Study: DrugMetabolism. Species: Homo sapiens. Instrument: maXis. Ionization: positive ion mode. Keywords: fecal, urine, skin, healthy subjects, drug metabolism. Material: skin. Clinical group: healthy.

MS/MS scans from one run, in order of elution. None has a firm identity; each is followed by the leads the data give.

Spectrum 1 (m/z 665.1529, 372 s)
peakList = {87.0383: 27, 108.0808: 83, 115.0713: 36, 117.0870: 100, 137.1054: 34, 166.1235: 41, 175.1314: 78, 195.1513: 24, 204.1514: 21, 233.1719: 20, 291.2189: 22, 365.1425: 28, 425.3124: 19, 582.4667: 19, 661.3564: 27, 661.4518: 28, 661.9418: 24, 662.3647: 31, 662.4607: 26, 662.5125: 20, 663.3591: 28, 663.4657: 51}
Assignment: Fragments with one fitting formula: 166.1235 C10H16NO+, 108.0808 C7H10N+. Formula: undetermined. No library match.

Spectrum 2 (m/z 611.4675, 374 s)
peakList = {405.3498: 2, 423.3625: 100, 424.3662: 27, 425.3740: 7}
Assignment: Main product ions: 425.3740 C30H49O+, 423.3625 C30H47O+. Ion C39H63O5+, likely [M+H]+ of C39H62O5; structure open. Likely class: Prenol lipids.

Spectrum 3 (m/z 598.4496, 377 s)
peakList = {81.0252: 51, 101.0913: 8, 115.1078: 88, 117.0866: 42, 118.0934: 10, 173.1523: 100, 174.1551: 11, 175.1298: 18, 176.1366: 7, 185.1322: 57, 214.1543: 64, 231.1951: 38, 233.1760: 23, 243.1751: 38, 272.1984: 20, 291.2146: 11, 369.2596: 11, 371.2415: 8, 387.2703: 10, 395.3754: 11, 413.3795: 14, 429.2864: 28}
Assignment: Ion formula probably C30H64NO10+. A better scan would help confirm this.

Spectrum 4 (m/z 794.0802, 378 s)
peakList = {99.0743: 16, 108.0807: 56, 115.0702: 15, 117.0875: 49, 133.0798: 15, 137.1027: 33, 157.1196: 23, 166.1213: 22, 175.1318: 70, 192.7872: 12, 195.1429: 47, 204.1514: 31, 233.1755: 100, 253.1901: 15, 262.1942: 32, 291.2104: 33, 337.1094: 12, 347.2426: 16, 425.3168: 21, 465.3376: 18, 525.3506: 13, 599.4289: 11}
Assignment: Fragments with one fitting formula: 108.0807 C7H10N+. Formula: undetermined. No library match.

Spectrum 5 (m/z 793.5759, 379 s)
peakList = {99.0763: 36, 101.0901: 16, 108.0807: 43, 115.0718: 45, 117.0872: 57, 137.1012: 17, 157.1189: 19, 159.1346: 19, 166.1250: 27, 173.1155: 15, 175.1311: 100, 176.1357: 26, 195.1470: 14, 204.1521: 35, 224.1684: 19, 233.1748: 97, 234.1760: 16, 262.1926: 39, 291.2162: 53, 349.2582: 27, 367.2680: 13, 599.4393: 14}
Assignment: Ion formula probably C44H83NaO8P+. This ion alone may not settle the call.

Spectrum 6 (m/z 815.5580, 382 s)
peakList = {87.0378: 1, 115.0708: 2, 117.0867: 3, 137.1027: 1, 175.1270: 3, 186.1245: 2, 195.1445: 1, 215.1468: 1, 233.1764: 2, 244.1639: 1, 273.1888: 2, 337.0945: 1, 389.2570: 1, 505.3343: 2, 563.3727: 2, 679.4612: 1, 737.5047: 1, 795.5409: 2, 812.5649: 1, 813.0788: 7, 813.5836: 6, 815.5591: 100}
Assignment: Mass differences fit C6H6 to 737.5047. Ion formula probably C46H81NaO8P+. This ion alone may not settle the call.

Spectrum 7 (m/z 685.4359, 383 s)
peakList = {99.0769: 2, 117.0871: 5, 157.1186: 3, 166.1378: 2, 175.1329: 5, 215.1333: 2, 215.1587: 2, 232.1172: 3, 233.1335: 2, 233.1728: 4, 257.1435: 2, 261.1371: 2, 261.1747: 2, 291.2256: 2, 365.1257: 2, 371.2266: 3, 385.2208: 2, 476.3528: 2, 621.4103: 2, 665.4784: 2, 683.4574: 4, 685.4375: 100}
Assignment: The ion is C42H63NaO4P+. This ion alone may not settle the call.

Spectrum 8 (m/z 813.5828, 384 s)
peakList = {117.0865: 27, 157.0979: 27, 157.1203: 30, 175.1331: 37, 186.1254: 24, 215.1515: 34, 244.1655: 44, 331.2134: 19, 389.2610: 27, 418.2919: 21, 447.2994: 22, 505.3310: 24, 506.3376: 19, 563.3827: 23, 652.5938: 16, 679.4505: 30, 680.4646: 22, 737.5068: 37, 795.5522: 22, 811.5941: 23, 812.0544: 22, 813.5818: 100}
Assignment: Ion formula probably C47H83NaO7P+. This ion alone may not settle the call.

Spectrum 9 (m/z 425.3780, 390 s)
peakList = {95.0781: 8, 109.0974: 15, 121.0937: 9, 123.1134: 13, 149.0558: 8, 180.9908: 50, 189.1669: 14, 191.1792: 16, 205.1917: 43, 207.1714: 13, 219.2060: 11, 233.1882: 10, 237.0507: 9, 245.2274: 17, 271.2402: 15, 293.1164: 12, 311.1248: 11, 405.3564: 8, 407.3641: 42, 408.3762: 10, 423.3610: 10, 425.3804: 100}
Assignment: Mass differences fit H2O to 407.3641. The ion is C30H49O+.

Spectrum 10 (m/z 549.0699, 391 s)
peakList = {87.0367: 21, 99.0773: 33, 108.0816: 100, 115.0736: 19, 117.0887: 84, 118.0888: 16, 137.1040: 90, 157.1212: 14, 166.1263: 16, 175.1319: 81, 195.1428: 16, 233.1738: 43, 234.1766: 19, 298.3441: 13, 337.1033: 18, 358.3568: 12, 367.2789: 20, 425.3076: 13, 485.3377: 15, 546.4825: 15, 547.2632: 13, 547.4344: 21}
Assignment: Fragments with one fitting formula: 108.0816 C7H10N+. Formula: undetermined. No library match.

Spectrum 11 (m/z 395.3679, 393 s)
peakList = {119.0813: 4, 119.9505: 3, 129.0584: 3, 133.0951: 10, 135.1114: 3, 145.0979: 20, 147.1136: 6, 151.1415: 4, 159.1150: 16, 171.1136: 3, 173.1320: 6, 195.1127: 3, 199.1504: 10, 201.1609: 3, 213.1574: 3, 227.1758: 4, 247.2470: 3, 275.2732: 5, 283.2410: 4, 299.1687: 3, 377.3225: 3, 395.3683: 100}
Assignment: Ion formula probably C29H47+. A better scan would help confirm this.

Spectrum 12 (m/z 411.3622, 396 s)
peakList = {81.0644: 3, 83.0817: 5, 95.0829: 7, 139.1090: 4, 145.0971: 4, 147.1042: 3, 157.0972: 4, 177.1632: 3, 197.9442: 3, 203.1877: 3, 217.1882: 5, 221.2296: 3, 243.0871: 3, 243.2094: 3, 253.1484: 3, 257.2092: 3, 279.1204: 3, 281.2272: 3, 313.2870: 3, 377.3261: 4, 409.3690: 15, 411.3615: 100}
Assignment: Ion formula probably C29H47O+. A better scan would help confirm this.

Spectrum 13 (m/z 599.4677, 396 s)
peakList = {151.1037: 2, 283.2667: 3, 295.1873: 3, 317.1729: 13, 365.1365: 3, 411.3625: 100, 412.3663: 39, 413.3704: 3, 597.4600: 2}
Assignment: Fragments: 411.3625 C29H47O+, 317.1729 C19H25O4+. Ion C38H63O5+, likely [M+H]+ of C38H62O5; structure open.
Ranked candidates for C38H62O5 [M+H]+: 0.15 CCC(CCC(C)C1CCC2C3C(=O)C=C4CC(OC(=O)CCCCCCCC(=O)O)CCC4(C)C3CCC12C)C(C)C (in silico); 0.85 something else

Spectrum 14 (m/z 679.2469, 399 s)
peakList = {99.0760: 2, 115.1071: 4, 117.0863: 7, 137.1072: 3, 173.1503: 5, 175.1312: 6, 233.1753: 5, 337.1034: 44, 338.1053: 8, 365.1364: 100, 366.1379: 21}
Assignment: Formula: undetermined. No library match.

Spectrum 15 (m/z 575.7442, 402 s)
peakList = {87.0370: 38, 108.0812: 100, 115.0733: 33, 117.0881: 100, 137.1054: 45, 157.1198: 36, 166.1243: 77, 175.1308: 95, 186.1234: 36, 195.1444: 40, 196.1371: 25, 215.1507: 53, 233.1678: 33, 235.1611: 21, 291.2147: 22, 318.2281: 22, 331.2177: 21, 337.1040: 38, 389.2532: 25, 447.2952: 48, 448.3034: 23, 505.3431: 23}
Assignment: Fragments with one fitting formula: 108.0812 C7H10N+. Formula: undetermined. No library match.
